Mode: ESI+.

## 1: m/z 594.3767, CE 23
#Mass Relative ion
184.0732 100.00 C5H15NO4P+
594.3752 41.09 precursor
Assignment: Tentatively the lipid PC 21:1;O (C29H56NO9P, [M+H]+). Confidence 0.57. Elutes at 269 s.

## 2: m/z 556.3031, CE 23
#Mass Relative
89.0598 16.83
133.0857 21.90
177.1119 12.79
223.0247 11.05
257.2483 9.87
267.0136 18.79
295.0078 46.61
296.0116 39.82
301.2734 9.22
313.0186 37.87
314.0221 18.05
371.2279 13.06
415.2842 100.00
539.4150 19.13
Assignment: Best ion formula, uncertain: C28H47NO8P+. The spectrum may be mixed. Elutes at 271 s.

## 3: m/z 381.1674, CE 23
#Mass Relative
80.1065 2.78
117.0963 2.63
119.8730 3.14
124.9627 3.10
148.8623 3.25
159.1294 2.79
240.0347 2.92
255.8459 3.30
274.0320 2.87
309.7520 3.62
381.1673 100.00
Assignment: Best ion formula, uncertain: C21H26NaO5+. This ion alone may not settle the call. Elutes at 279 s.

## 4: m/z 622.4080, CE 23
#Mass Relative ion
184.0733 100.00 C5H15NO4P+
622.4076 40.84 precursor
Assignment: Probably PC 23:1;O, C31H60NO9P, as [M+H]+. Confidence 0.81. Elutes at 267 s.

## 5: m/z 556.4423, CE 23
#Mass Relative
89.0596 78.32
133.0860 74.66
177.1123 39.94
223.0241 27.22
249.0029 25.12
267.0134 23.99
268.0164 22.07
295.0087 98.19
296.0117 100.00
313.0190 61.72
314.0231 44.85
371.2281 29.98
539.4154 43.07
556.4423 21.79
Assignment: Ion formula C28H62NO9+; adduct and structure open. The spectrum may be mixed. Elutes at 265 s.

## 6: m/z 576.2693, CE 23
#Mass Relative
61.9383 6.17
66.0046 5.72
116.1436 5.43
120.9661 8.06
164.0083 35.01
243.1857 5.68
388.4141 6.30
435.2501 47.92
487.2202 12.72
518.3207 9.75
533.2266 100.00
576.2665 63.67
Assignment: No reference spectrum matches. No formula scored well. Mass differences fit C2H8NO4P to 435.2501. Elutes at 269 s.

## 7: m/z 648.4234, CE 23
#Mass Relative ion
184.0732 100.00 C5H15NO4P+
648.4231 37.92 precursor
Assignment: Ion C33H63NO9P+, likely [M+H-H2O]+ of C33H64NO10P; structure open. A better scan would help confirm this. Confidence 0.77. Elutes at 271 s.

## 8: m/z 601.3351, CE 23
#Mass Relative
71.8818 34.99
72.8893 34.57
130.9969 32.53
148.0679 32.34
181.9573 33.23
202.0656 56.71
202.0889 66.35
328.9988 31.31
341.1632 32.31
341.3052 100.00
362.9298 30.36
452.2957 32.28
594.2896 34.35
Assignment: Best ion formula, uncertain: C27H54O12P+. A better scan would help confirm this. Elutes at 280 s.

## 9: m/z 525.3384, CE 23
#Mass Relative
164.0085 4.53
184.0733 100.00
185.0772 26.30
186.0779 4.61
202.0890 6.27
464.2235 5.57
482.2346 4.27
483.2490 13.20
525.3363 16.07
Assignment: Best ion formula, uncertain: C25H51NO8P+. The selected precursor is its M+1 isotope peak. Confidence 0.81. Elutes at 279 s.

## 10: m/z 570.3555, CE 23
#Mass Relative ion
89.0596 4.31
133.0860 7.79
177.1119 5.54
184.0734 100.00 C5H15NO4P+
202.0657 5.19 C15H8N+
371.2275 8.48
553.4298 5.33
570.3543 12.71 precursor
Assignment: Ion C30H53NO7P+, likely [M+H]+ of C30H52NO7P; structure open. Class: Glycerophospholipids. Confidence 0.83. Elutes at 267 s.

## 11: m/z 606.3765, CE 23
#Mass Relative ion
64.0709 4.14
104.1072 9.61 C5H14NO+
127.0750 4.65 C7H11O2+
184.0733 100.00 C5H15NO4P+
202.0656 6.96 C15H8N+
396.1910 4.35
465.3574 34.81 C28H49O5+
548.2712 10.82
588.3643 5.06 C30H55NO8P+
606.3768 61.23 precursor
Assignment: Best ion formula, uncertain: C30H57NO9P+. Class: Glycerophospholipids. Confidence 0.86. Elutes at 281 s.

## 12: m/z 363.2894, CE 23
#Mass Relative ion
73.9255 3.16
81.0699 3.93 C6H9+
83.0854 3.64 C6H11+
89.0597 3.98
95.0854 6.98 C7H11+
107.0855 3.41 C8H11+
123.1169 3.42 C9H15+
129.0546 5.53 C6H9O3+
195.1228 4.58
205.1950 7.90 C15H25+
271.2419 6.49 C20H31+
289.2527 3.48 C20H33O+
307.1081 4.95
363.2886 100.00 precursor
Assignment: Best ion formula, uncertain: C23H39O3+. A better scan would help confirm this. Confidence 0.82. Elutes at 274 s.
Structure candidates for C23H38O3 [M+H]+, most likely first: CC1(C2CCC3C4CCC5CC(O)CCC5(C)C4CCC32C)OCCO1 11%; not listed 89%

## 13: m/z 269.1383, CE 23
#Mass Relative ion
64.9770 12.28
77.9599 12.78
87.1095 12.19
139.0024 53.56
157.0128 100.00 C6H5O5+
Assignment: Best ion formula, uncertain: C14H21O5+. Class: Furans. Confidence 0.62. Elutes at 273 s.

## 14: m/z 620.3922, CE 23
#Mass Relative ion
184.0732 100.00 C5H15NO4P+
620.3912 41.26 precursor
Assignment: Best ion formula, uncertain: C31H59NO9P+. Elutes at 279 s.

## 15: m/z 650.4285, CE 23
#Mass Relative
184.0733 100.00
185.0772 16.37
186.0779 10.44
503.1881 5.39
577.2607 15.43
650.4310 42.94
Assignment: Tentatively the lipid PS 27:0 (C33H64NO10P, [M+H-H2O]+). The selected precursor is its M+2 isotope peak. Confidence 0.58. Elutes at 273 s.

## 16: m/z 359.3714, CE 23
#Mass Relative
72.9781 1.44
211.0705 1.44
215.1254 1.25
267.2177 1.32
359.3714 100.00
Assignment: Best ion formula, uncertain: C22H48NO2+. The selected precursor is its M+1 isotope peak. Elutes at 277 s.

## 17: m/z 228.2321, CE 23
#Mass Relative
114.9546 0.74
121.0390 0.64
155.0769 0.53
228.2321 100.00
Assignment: Best ion formula, uncertain: C14H30NO+. A better scan would help confirm this. Elutes at 276 s.

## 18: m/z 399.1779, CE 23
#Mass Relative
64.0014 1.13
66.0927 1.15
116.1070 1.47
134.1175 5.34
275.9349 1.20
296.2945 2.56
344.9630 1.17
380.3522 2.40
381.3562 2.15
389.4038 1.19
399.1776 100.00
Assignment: Best ion formula, uncertain: C21H28NaO6+. This ion alone may not settle the call. Elutes at 276 s.

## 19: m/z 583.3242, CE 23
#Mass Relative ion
155.0104 66.31 C3H8O5P+
159.1667 4.57
220.7870 5.17
225.1108 4.85
267.2685 6.81 C18H35O+
317.0639 20.89 C9H18O10P+
341.3049 100.00 C21H41O3+
341.3295 9.89
411.3074 5.60
421.2721 15.43 C21H42O6P+
429.3208 13.28 C24H45O6+
498.2574 4.91
525.2797 6.37
565.3143 8.64 C27H50O10P+
Assignment: Probably LPI 18:0, C27H53O12P, as [M+H-H2O]+. Confidence 0.76. Elutes at 277 s.

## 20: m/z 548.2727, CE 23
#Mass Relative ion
108.1089 1.48
136.9592 1.56
147.0995 1.79
162.1404 1.59
167.9801 2.41
184.0733 14.12
212.1496 1.66
266.0958 1.65 C20H12N+
279.7383 1.63
284.1063 3.33 C20H14NO+
505.2315 5.11 C25H39NaO7P+
548.2717 100.00 precursor
Assignment: Ion formula C27H44NNaO7P+; adduct and structure open. Class: Glycerophospholipids. A better scan would help confirm this. Confidence 0.95. Elutes at 281 s.

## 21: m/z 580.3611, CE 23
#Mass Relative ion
104.1069 11.25 C5H14NO+
184.0732 100.00 C5H15NO4P+
580.3607 58.69 precursor
Assignment: Best ion formula, uncertain: C28H55NO9P+. Class: Glycerophospholipids. Confidence 0.56. Elutes at 270 s.

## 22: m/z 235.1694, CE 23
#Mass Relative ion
95.0852 1.17 C7H11+
109.1009 0.79 C8H13+
128.1120 0.79
179.1063 1.23 C11H15O2+
217.1948 2.17
235.1692 100.00 precursor
Assignment: Best ion formula, uncertain: C15H23O2+. Confidence 0.86. Elutes at 266 s.

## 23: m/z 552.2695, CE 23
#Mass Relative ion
120.9660 8.76
164.0083 49.98 C2H8NNaO4P+
389.2690 8.00 C24H37O4+
411.2502 41.31 C24H36NaO4+
463.2214 12.14 C23H37NaO6P+
509.2265 100.00 C24H39NaO8P+
552.2681 71.53 precursor
Assignment: Best ion formula, uncertain: C26H44NNaO8P+. Elutes at 268 s.

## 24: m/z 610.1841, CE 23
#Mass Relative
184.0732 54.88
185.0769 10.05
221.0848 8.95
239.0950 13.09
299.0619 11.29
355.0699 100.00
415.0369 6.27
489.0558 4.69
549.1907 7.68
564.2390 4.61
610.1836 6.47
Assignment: Reads as siloxane background ion. Confidence 0.95. Elutes at 277 s.

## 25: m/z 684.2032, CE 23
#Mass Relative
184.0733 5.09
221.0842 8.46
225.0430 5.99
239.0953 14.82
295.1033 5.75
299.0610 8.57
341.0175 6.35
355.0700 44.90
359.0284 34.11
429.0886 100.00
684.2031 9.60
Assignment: Reads as siloxane background ion. Confidence 0.95. Elutes at 268 s.

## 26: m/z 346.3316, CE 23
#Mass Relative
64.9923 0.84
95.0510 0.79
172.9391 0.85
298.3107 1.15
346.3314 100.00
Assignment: Ion formula C20H44NO3+; adduct and structure open. Elutes at 270 s.

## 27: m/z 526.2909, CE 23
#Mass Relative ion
120.9661 4.80
133.0860 6.67
164.0083 31.18 C2H8NNaO4P+
184.0734 9.19
185.0771 5.35
327.2015 14.00
363.2908 8.29
385.2725 22.05
483.2477 100.00 C23H41NaO7P+
526.2906 90.09 precursor
Assignment: Best ion formula, uncertain: C25H46NNaO7P+. Class: Glycerophospholipids. Confidence 0.57. Elutes at 279 s.

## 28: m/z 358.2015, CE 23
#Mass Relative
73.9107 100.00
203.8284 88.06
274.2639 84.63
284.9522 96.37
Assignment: Best ion formula, uncertain: C21H28NO4+. A better scan would help confirm this. Elutes at 269 s.

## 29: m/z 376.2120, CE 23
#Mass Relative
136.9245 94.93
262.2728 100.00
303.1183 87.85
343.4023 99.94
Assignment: Best ion formula, uncertain: C21H30NO5+. A better scan would help confirm this. Elutes at 280 s.

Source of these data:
Species: Homo sapiens
Acquired on: Thermo Orbitrap Exploris 240
Preparation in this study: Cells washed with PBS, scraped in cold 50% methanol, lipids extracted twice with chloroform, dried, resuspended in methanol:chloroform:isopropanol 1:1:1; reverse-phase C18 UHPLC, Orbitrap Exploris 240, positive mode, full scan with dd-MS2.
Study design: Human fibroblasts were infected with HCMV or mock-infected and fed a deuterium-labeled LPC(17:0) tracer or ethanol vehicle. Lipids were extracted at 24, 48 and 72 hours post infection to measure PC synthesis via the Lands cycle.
Sample: treatment: mock infection; strain: HFF-hTERT fibroblasts; time: 72 hours post infection; material: cultured fibroblast cells
Project: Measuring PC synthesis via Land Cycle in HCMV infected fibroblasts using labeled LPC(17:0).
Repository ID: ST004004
